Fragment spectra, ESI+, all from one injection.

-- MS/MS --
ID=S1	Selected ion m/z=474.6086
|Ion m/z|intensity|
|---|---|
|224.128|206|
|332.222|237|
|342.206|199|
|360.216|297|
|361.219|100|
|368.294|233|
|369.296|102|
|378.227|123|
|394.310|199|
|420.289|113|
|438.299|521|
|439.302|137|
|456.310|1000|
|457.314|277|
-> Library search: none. No confident formula. Retention time: 10.8 min.

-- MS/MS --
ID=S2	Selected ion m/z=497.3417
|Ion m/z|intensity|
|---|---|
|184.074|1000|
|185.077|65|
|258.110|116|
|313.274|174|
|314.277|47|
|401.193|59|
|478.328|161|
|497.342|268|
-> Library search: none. No confident formula. Retention time: 13.1 min.

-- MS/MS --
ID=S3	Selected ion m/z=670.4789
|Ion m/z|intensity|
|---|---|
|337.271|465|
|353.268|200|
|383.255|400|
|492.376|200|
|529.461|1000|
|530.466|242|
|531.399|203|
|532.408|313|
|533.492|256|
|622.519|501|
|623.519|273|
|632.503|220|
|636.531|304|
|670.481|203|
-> Ion formula probably C37H69NO7P+. A better scan would help confirm this. Retention time: 18.9 min.

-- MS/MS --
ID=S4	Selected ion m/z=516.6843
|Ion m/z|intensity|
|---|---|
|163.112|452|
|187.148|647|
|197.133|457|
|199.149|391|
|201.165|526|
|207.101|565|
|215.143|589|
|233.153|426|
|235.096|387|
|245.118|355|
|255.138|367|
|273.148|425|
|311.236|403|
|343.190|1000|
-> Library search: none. No confident formula. Retention time: 11.3 min.

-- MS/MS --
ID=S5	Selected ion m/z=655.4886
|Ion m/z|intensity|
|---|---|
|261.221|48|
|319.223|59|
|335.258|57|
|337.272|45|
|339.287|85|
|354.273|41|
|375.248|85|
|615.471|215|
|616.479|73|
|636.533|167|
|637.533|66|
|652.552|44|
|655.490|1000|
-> Ion formula probably C39H68NaO6+. A better scan would help confirm this. Retention time: 20.3 min.

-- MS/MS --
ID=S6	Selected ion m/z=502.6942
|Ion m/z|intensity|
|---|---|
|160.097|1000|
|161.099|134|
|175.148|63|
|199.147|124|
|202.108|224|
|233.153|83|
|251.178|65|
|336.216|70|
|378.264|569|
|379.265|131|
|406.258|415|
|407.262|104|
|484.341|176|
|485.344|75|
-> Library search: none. No confident formula. Retention time: 11.0 min.

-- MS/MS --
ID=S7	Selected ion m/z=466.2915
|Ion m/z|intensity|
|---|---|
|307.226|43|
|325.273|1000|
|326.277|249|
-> Ion formula C22H45NO7P+; adduct and structure open. Class: Glycerophospholipids. Confidence 0.91. Retention time: 12.3 min.
Peak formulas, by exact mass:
307.226 C19H31O3+
325.273 C20H37O3+

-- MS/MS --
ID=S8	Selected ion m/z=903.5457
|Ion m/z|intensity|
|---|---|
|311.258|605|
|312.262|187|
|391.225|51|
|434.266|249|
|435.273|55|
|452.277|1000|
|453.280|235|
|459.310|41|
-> Ion formula probably C42H85N2O14P2+. Class: Glycerophospholipids. Confidence 0.82. Retention time: 11.8 min.
Peak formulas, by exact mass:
311.258 C19H35O3+

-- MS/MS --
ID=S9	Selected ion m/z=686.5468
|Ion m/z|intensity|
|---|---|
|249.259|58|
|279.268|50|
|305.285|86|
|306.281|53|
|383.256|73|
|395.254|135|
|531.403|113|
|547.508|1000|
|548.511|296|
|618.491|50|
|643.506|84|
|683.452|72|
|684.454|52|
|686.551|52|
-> Likely inorganic or metal-containing ion. A better scan would help confirm this. Confidence 0.78. Retention time: 17.3 min.

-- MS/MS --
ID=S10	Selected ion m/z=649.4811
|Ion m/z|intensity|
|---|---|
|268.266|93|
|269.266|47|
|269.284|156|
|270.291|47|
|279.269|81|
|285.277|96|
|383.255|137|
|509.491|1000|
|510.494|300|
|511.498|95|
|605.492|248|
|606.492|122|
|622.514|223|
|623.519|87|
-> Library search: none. Tentative formulas, best first: C35H70O8P+ (68% of fragment height). Losses from the precursor: CO2 to 605.492. Retention time: 18.2 min.

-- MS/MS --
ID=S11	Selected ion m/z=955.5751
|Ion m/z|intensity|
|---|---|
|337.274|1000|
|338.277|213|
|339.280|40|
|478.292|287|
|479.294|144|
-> Ion formula probably C46H89N2O14P2+. Class: Glycerophospholipids. Confidence 0.82. Retention time: 12.1 min.
Peak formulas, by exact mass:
337.274 C21H37O3+

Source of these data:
Source: Sorangium cellulosum
Acquired on: maXis 4G
Study design: Method development for SPL-MS2, a data acquisition approach for LC-MS2 of myxobacterial extracts, compared with standard auto-MS2. Two Sorangium cellulosum strains were grown in several media, and extracts pooled from three biological replicates were measured in technical triplicate, together with medium blanks.
Preparation in this study: Culture extracts (pools of three biological replicates) and medium blank extracts; LC-MS on maXis 4G qTOF, auto-MS2 versus SPL-MS2 acquisition.
Medium: A medium
Method: SPL-MS2
Extract: culture extract
Strain: So ceGT47
Project: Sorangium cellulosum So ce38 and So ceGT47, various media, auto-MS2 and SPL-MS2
